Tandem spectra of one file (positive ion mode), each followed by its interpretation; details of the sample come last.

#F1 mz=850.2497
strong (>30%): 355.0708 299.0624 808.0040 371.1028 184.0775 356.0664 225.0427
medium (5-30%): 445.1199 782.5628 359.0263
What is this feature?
Reads as siloxane background ion. Observed at 704 s.

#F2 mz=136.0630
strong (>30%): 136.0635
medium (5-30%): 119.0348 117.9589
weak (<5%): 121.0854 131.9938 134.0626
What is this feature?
Ion formula probably C5H6N5+. Observed at 676 s.

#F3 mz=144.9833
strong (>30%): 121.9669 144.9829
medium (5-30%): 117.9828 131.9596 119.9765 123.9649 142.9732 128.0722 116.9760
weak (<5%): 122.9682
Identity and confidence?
Reads as inorganic or metal-containing ion. Observed at 700 s.

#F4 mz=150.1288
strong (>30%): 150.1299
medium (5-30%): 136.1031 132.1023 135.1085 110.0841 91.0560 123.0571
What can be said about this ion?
Ion formula probably C10H16N+. A better scan would help confirm this. Observed at 716 s.

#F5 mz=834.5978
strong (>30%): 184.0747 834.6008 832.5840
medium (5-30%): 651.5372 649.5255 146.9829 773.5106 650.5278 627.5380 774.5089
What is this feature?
Ion formula probably C48H85NO8P+. Observed at 681 s.
Fragment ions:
- m/z 184.0747 C5H15NO4P+
- m/z 627.5380 C41H71O4+
- m/z 834.6008 C48H85NO8P+ (precursor)

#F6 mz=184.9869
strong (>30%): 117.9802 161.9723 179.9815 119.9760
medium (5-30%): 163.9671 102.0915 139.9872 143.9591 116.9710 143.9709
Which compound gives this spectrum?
Reads as inorganic or metal-containing ion. Observed at 723 s.

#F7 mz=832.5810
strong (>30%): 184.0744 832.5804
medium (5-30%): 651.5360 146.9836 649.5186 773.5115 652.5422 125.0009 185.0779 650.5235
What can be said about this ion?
Ion formula probably C46H84NNaO8P+. Likely class: Glycerophospholipids. Observed at 674 s.
Fragment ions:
- m/z 146.9836 C2H5NaO4P+
- m/z 773.5115 C43H75NaO8P+ (C3H9N lost)
- m/z 832.5804 C46H84NNaO8P+ (precursor)

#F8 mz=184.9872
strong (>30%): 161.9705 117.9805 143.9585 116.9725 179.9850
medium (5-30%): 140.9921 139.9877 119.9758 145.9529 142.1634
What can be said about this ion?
Reads as inorganic or metal-containing ion. Observed at 690 s.

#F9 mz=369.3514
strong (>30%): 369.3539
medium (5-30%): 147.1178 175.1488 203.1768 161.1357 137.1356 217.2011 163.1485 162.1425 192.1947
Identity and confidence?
Ion formula probably C27H45+. Observed at 678 s.

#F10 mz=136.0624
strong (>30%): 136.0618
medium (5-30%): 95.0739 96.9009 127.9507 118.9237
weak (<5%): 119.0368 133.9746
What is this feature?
Ion formula probably C5H6N5+. Observed at 727 s.

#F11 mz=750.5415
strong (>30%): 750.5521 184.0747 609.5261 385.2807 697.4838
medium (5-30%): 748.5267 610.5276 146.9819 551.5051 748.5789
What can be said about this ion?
Ion formula probably C43H77NO7P+. A better scan would help confirm this. Observed at 693 s.

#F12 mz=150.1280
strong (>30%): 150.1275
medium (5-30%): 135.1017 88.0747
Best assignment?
Ion formula probably C10H16N+. A better scan would help confirm this. Observed at 686 s.

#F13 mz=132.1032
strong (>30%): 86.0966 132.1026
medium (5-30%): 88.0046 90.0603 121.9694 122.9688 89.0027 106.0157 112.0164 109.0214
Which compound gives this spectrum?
C6H14NO2+; most likely C6H13NO2 as [M+H]+. No structure assigned. Likely class: Carboxylic acids and derivatives. A better scan would help confirm this. Observed at 687 s.
Candidates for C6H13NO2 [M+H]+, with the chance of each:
- Leucine, CC(C)CC(N)C(=O)O, p=0.16
- Isoleucine, CCC(C)C(N)C(=O)O, p=0.07
- none of these, p=0.77
Fragment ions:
- m/z 86.0966 C5H12N+ (CH2O2 lost)
- m/z 132.1026 C6H14NO2+ (precursor)

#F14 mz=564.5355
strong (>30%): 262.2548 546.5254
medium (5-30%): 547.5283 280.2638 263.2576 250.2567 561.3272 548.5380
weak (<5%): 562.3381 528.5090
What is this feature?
Neutral losses: H2O to 546.5254. Ranked ion formulas (unconfirmed): C36H70NO3+ (score 0.96, explains 45%). If right, neutral C36H69NO3, [M+H]+. Under C36H70NO3+: peaks explained: 546.5254 C36H68NO2+, 280.2638 C18H34NO+, 262.2548 C18H32N+. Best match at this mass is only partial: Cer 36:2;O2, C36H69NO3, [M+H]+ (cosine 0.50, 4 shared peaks). Observed at 731 s.

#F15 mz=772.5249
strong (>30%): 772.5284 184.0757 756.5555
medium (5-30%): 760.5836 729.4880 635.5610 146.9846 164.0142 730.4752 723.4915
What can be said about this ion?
The ion is C43H76NNaO7P+. This ion alone may not settle the call. Observed at 715 s.

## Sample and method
Source: Mus musculus
Mass spectrometer: Bruker impact HD (Q-TOF)
Time: embryonic day 17.5
Material: maternal brain
Data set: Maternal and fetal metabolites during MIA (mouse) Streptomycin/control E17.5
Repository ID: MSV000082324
